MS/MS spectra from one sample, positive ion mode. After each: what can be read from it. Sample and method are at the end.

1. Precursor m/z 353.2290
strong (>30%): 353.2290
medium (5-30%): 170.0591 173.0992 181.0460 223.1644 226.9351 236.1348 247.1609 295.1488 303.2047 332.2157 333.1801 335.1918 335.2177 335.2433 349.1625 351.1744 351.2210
Best ion formula, uncertain: C20H33O5+. A better scan would help confirm this. Observed at 3.3 min.

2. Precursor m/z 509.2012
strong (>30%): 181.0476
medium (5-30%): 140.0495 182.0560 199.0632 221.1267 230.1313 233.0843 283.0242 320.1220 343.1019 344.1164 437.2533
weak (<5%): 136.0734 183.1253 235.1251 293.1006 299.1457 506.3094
Best ion formula, uncertain: C25H33O11+. A better scan would help confirm this. Some main peaks are unassigned, so the spectrum may be mixed. Observed at 3.3 min.

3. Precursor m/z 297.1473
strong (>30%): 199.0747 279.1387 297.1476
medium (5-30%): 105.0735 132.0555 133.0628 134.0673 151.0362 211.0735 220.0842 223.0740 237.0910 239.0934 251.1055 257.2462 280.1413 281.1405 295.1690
The ion is C19H21O3+. Observed at 3.3 min.

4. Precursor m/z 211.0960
strong (>30%): 105.0326 [C7H5O+ benzoyl] 149.0599 [C9H9O2+ (*CCOC(=O)c1ccccc1)]
medium (5-30%): 150.0644 211.0962 [C11H15O4+ precursor]
weak (<5%): 95.0829 97.1024 106.0371 109.0992 123.0429 [C7H7O2+ (*OC(=O)c1ccccc1)] 123.0813 167.1051 171.1382 175.0282 193.1327
[M+H]+ of C11H14O4, probably 2-(2-Hydroxyethoxy)ethyl benzoate, O=C(OCCOCCO)c1ccccc1. Likely class: Benzene and substituted derivatives. (p = 0.75). Observed at 3.3 min.
Chance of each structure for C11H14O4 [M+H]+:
- 2-(2-Hydroxyethoxy)ethyl benzoate, O=C(OCCOCCO)c1ccccc1, p=0.75
- other, p=0.25

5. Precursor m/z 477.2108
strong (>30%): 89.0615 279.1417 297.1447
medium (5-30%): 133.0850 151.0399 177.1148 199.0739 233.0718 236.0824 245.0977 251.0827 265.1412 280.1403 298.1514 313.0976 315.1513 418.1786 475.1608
Best ion formula, uncertain: C25H33O9+. A better scan would help confirm this. Some main peaks are unassigned, so the spectrum may be mixed. Observed at 3.3 min.

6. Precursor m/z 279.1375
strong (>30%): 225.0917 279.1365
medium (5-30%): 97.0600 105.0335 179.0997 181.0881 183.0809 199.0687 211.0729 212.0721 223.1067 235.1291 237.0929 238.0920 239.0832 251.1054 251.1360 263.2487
C19H19O2+; most likely C19H18O2 as [M+H]+. No structure assigned. Observed at 3.3 min.

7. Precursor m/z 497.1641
strong (>30%): 151.0396 [C8H7O3+] 169.0499 [C8H9O4+] 185.0804 [C9H13O4+] 313.0898 [C14H17O8+]
medium (5-30%): 133.0881 145.0526 152.0391 153.0552 [C8H9O3+] 170.0515 183.0681 186.0864 191.0359 197.1146 232.0831 233.0804 [C13H13O4+] 253.0683 [C12H13O6+] 445.2890 495.2636
C23H29O12+; most likely C23H28O12 as [M+H]+. No structure assigned. (p = 0.75). Observed at 3.3 min.
Chance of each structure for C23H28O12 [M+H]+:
- COc1cc(C(=O)OCC2OC(Oc3cc(OC)c(OC)c(OC)c3)C(O)C(O)C2O)ccc1O, p=0.14
- other, p=0.86

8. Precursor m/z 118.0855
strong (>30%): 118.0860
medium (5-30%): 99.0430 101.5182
Best ion formula, uncertain: C5H12NO2+. A better scan would help confirm this. Observed at 3.3 min.

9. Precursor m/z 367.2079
strong (>30%): 251.1256 [C12H20NaO4+] 367.2074 [C18H32NaO6+ precursor]
medium (5-30%): 291.1520 293.1362 [C14H22NaO5+] 309.1677 349.2003 [C18H30NaO5+] 365.1332 365.1929
weak (<5%): 185.0663 227.1311 233.1155 [C12H18NaO3+] 243.9473 249.1329 [C11H21O6+] 265.1456 275.1247 292.1598 347.2651 350.2047
Best ion formula, uncertain: C18H32NaO6+. A better scan would help confirm this. (p = 0.82). Observed at 3.4 min.

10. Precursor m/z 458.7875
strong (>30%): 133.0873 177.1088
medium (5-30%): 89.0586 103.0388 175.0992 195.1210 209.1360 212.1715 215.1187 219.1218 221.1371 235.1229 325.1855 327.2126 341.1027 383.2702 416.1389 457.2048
Fragments with one fitting formula: 103.0388 C4H7O3+, 89.0586 C4H9O2+. Observed at 3.4 min.

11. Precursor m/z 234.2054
strong (>30%): 234.2053 [C12H28NO3+ precursor]
medium (5-30%): 186.1848 [C11H24NO+]
weak (<5%): 88.0774 111.0828 122.0757 123.0762 125.1000 170.0289 173.0774 178.0892 187.1961 191.9638 217.1033 228.9780 232.0412
Best ion formula, uncertain: C12H28NO3+. (p = 0.63). Observed at 3.4 min.

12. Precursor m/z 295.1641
strong (>30%): 277.1524 [C15H21N2O3+] 295.1642 [C15H23N2O4+ precursor]
medium (5-30%): 93.0654 [C2H9N2O2+] 111.0805 [C7H11O+] 121.0365 139.1045 153.0916 [C9H13O2+] 175.1490 [C13H19+] 215.1270 [C11H19O4+] 217.1535 278.1571
weak (<5%): 95.0857 [C7H11+] 123.1126 193.1221 [C12H17O2+] 209.1323 219.2085 227.1015 [C10H15N2O4+] 232.1348 [C14H18NO2+]
C15H23N2O4+; most likely C15H22N2O4 as [M+H]+. No structure assigned. A better scan would help confirm this. (p = 0.78). Observed at 3.4 min.

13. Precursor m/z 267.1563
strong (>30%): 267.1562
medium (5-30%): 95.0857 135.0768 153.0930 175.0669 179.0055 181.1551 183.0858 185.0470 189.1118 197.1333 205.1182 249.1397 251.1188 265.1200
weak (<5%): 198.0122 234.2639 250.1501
Best ion formula, uncertain: C13H24NaO4+. Observed at 3.4 min.

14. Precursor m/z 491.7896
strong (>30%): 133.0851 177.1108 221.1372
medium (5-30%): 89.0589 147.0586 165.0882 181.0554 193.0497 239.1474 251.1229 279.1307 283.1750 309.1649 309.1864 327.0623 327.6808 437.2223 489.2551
Fragments with one fitting formula: 89.0589 C4H9O2+. Observed at 3.4 min.

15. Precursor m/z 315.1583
strong (>30%): 211.0766 [C14H11O2+] 279.1370 [C19H19O2+] 280.1366
medium (5-30%): 149.0564 150.0622 225.0948 237.0862 241.0851 [C15H13O3+] 253.1238 [C17H17O2+] 297.1479 [C19H21O3+] 298.1497 313.1275
weak (<5%): 109.0327 154.1197 212.0705 242.1005 253.2530 254.1261
C19H23O4+; most likely C19H22O4 as [M+H]+. No structure assigned. A better scan would help confirm this. (p = 0.70). Observed at 3.4 min.

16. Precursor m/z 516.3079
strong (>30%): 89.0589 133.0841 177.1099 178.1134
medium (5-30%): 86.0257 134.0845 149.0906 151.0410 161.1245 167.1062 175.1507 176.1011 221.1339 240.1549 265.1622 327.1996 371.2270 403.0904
Fragments with one fitting formula: 149.0906 C5H13N2O3+, 89.0589 C4H9O2+. Observed at 3.5 min.

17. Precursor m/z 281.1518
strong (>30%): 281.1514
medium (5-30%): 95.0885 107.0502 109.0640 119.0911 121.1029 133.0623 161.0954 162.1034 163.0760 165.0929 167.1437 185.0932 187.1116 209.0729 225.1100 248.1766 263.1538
Best ion formula, uncertain: C19H21O2+. A better scan would help confirm this. Observed at 3.5 min.

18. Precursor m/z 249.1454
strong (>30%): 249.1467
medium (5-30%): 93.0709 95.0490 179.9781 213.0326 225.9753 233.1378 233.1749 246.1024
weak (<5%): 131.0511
Best ion formula, uncertain: C13H22NaO3+. A better scan would help confirm this. Observed at 3.5 min.

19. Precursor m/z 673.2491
strong (>30%): 181.0482 [C9H9O4+] 313.0904 [C14H17O8+] 343.1022 [C15H19O9+]
medium (5-30%): 91.0527 [C7H7+] 95.0492 [C6H7O+] 137.0649 169.0500 [C8H9O4+] 182.0529 199.0603 [C9H11O5+] 221.0991 255.1577 [C14H23O4+] 265.1643 [C12H25O6+] 295.0812 [C14H15O7+] 325.0927 [C15H17O8+] 331.1553 [C19H23O5+] 344.1043 383.2243 619.2219
C34H41O14+; most likely C34H40O14 as [M+H]+. No structure assigned. Likely class: Tannins. A better scan would help confirm this. (p = 0.82). Observed at 3.5 min.

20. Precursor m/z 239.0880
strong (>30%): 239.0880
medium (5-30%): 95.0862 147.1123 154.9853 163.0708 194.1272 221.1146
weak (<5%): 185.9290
Best ion formula, uncertain: C10H16NaO5+. Another ion of the same compound would help confirm this. Observed at 3.5 min.

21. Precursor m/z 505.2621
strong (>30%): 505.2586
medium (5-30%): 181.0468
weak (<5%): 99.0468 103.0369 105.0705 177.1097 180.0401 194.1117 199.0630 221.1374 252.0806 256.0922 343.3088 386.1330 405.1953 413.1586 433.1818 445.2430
Precursor loses C2H4O2 to 445.2430. Fragments with one fitting formula: 105.0705 C8H9+. Observed at 3.5 min.

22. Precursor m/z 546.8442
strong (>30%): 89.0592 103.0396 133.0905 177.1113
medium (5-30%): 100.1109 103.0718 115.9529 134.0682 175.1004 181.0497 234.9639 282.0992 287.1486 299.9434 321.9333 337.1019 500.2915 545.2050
Fragments with one fitting formula: 100.1109 C6H14N+, 89.0592 C4H9O2+. Observed at 3.5 min.

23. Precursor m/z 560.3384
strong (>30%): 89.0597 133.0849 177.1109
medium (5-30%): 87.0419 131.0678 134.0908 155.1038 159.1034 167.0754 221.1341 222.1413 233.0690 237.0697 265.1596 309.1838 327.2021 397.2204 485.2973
Fragments with one fitting formula: 89.0597 C4H9O2+. Observed at 3.5 min.

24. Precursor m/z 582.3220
strong (>30%): 133.0855 [C6H13O3+] 177.1107 [C8H17O4+]
medium (5-30%): 89.0589 [C4H9O2+] 109.0699 175.0994 178.1183 201.1129 [C10H17O4+] 209.0780 213.1265 [C15H17O+] 221.1369 [C10H21O5+] 229.0888 265.1647 [C12H25O6+] 283.1770 287.1469 [C14H23O6+] 337.1100 341.1144 580.3319 582.3221 [C24H53ClNO12+ precursor]
Best ion formula, uncertain: C24H53ClNO12+. This spectrum alone may not be enough to confirm it. (p = 0.67). Observed at 3.6 min.
Chance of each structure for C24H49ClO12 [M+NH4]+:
- OCCOCCOCCOCCOCCOCCOCCOCCOCCOCCOCCOCCCl, p=0.30
- other, p=0.70

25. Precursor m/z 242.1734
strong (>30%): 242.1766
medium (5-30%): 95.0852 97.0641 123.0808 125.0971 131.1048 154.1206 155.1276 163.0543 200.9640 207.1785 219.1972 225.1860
Best ion formula, uncertain: C13H24NO3+. A better scan would help confirm this. Observed at 3.6 min.

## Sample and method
Source: Homo sapiens
Mass spectrometer: maXis
Preparation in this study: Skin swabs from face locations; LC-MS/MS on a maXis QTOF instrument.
Sample metadata: material: facial skin swab; time: end of washout, week 4; treatment: no cleanser (washout, water only)
Study: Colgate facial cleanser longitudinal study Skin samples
Keywords: Facial cleanser, skin, temporal
MassIVE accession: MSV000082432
